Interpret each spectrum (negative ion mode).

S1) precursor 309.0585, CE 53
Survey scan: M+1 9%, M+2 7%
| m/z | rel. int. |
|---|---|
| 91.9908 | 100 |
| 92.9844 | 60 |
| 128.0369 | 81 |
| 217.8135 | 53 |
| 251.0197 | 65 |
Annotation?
The ion is C10H17N2O5S2-. A better scan would help confirm this. RT 10.5 min.

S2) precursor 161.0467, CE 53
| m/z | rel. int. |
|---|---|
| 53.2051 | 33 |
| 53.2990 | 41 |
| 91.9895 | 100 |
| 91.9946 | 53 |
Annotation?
Ion formula probably C7H5N4O-. Another ion of the same compound would help confirm this. The spectrum may be mixed. RT 10.5 min.

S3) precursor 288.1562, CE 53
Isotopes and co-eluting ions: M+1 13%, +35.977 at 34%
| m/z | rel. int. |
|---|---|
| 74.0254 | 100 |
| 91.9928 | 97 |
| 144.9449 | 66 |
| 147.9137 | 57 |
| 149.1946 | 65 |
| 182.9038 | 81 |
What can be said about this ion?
Ion formula probably C12H22N3O5-. A better scan would help confirm this. Some main peaks are unassigned, so the spectrum may be mixed. RT 10.5 min.

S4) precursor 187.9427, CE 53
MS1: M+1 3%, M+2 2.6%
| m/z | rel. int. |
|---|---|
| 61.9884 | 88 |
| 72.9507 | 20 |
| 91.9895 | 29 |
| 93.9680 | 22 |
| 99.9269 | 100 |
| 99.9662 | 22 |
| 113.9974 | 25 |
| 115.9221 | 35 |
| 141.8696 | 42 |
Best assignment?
Likely inorganic or metal-containing ion. RT 10.5 min.

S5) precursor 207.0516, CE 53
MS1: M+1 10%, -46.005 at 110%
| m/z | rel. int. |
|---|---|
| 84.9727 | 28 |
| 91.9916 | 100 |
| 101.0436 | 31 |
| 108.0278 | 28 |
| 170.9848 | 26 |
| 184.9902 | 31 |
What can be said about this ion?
Ion formula probably C7H11O7-. A better scan would help confirm this. Some main peaks are unassigned, so the spectrum may be mixed. RT 10.5 min.

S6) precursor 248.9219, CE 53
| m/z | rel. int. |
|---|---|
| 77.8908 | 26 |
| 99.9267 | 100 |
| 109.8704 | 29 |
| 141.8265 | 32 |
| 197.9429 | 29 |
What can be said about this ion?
Likely inorganic or metal-containing ion. RT 10.5 min.

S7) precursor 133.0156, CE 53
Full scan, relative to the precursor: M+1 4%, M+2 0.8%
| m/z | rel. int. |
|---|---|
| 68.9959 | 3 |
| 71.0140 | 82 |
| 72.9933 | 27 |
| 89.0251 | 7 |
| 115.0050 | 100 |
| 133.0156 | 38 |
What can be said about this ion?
Ion formula probably C5HN4O-. A better scan would help confirm this. RT 10.6 min.

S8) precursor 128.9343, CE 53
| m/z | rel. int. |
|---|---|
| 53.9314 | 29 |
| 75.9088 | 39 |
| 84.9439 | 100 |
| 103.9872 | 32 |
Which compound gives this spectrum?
Likely inorganic or metal-containing ion. The spectrum may be mixed. RT 10.6 min.

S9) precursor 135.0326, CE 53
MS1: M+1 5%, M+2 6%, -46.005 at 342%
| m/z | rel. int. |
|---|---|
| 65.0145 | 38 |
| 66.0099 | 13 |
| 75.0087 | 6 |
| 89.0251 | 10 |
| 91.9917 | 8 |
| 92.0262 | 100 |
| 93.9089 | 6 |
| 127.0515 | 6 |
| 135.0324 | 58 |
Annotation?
Losses from the precursor: HNCO to 92.0262. RT 10.7 min.

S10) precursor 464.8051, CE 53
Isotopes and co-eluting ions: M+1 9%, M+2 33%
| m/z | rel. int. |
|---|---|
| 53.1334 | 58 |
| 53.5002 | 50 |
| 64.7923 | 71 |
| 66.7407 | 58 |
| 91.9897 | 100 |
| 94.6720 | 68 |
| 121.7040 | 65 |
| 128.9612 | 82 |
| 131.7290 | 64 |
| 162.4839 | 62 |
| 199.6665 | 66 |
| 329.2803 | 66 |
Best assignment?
Likely inorganic or metal-containing ion. A better scan would help confirm this. RT 10.7 min.

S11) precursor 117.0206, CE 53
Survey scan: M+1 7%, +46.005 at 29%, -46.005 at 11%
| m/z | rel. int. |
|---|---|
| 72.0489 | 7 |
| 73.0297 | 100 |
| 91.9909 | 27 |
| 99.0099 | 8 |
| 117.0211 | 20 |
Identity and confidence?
The ion is C5HN4-. Another ion of the same compound would help confirm this. RT 10.8 min.

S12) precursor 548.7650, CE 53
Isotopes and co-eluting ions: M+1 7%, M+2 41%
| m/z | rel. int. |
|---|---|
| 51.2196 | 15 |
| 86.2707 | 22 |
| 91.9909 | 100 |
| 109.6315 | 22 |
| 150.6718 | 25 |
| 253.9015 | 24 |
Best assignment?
Likely inorganic or metal-containing ion. A better scan would help confirm this. RT 10.8 min.

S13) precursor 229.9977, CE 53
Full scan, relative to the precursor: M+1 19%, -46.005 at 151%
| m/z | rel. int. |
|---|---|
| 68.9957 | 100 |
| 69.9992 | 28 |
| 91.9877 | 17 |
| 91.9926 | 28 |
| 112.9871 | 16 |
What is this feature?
Ion formula probably C4H3F6O4-. The selected precursor is its M+1 isotope peak. RT 10.8 min.

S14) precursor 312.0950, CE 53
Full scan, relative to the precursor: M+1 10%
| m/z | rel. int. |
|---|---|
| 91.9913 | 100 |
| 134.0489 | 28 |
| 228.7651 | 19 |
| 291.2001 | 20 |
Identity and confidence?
[M+HCOO]- of C10H13N5O4; best candidate, uncertain: Adenosine, Nc1ncnc2c1ncn2C1OC(CO)C(O)C1O. A better scan would help confirm this. RT 10.8 min.
Assigned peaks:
- 134.0489: C7H6N2O-•
Ranked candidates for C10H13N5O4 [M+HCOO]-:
- Adenosine, Nc1ncnc2c1ncn2C1OC(CO)C(O)C1O: 0.64
- other: 0.36

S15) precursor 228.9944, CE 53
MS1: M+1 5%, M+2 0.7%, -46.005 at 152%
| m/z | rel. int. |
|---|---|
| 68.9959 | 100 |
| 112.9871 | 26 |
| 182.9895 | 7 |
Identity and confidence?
Ion formula probably C4H3F6O4-. RT 10.9 min.
Assigned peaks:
- 182.9895: C3HF6O2-
- 68.9959: CF3-

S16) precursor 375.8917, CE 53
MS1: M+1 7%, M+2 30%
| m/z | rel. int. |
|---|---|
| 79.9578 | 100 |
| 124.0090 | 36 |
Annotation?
Likely inorganic or metal-containing ion. RT 10.9 min.

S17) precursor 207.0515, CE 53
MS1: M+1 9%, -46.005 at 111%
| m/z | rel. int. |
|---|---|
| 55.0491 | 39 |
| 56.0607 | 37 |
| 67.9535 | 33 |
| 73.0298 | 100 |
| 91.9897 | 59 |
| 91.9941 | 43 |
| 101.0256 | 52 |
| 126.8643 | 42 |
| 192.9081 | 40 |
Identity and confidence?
The ion is C7H11O7-. A better scan would help confirm this. Some main peaks are unassigned, so the spectrum may be mixed. RT 10.9 min.

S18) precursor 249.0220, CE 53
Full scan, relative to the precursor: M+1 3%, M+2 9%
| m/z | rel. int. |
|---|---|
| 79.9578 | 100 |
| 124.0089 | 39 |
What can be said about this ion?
Probably not a sample metabolite as such: calcium adduct ion, CaC12H7N3O-. RT 10.9 min.

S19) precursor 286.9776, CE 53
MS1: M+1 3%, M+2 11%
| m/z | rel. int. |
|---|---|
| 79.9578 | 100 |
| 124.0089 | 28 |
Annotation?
Likely inorganic or metal-containing ion. A better scan would help confirm this. RT 10.9 min.

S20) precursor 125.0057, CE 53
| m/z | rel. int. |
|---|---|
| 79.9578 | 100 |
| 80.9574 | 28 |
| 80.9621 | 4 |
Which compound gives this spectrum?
Likely inorganic or metal-containing ion. The spectrum may be mixed. RT 11.0 min.

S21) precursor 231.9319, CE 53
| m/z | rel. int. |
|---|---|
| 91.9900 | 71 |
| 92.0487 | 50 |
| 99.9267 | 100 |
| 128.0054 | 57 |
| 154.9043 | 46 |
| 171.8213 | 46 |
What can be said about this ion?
Likely inorganic or metal-containing ion. A better scan would help confirm this. RT 11.0 min.

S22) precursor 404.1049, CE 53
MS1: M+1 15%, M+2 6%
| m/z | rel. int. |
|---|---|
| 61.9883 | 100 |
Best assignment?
Formula candidates: C12H22NO14- 0.55; C15H23N3O6PS- 0.21. RT 11.1 min.

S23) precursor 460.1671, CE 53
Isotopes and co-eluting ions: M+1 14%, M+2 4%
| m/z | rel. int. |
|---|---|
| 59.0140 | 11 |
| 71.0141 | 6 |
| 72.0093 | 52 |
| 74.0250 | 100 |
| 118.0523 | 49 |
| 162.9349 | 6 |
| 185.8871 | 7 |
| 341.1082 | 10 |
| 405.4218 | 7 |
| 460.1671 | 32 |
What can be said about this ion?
By mass alone: 74.0250 C2H4NO2-, 72.0093 C2H2NO2-, 71.0141 C3H3O2-, 59.0140 C2H3O2-. RT 11.1 min.

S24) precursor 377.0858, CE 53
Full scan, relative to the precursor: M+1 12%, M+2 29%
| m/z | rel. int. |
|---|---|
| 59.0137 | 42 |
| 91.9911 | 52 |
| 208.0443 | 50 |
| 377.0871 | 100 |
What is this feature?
Ion formula probably C12H22ClO11-. Another ion of the same compound would help confirm this. RT 11.1 min.
Assigned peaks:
- 377.0871: C12H22ClO11- (precursor)
- 59.0137: C2H3O2-

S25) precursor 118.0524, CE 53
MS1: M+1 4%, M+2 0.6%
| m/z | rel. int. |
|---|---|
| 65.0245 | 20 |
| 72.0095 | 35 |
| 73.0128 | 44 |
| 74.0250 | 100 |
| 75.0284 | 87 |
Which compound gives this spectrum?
Losses from the precursor: C2H6O to 72.0095. By mass alone: 74.0250 C2H4NO2-, 72.0095 C2H2NO2-. RT 11.1 min.

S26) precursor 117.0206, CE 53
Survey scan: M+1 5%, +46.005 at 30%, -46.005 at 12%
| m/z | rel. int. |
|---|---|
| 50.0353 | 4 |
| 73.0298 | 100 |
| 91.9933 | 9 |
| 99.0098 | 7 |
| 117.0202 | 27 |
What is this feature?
The ion is C5HN4-. Another ion of the same compound would help confirm this. RT 11.2 min.

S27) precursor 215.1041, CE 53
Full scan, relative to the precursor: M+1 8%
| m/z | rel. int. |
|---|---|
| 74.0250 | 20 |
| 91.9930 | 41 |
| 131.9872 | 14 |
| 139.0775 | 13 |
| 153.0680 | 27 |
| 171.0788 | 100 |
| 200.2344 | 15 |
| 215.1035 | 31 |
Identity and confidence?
The ion is C9H15N2O4-. A better scan would help confirm this. RT 11.2 min.

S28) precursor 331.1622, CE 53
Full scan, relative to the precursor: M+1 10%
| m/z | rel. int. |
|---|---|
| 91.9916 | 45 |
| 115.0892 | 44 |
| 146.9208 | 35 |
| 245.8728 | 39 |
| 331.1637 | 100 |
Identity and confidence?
The ion is C13H23N4O6-. A better scan would help confirm this. RT 11.2 min.

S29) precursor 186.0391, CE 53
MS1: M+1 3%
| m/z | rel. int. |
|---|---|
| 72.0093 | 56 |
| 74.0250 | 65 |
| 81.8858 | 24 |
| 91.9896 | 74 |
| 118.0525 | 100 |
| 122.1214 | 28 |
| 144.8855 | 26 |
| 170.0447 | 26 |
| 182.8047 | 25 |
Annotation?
By mass alone: 74.0250 C2H4NO2-, 72.0093 C2H2NO2-. RT 11.2 min.

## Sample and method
Instrument: Thermo Q Exactive Orbitrap
Sample metadata: run type: pooled QC; sample source: Quality Control; chromatography: HILIC; Merck SeQuant ZIC-HILIC (150 x 2.1 mm, 5 µm); material: Duodenum
Dataset: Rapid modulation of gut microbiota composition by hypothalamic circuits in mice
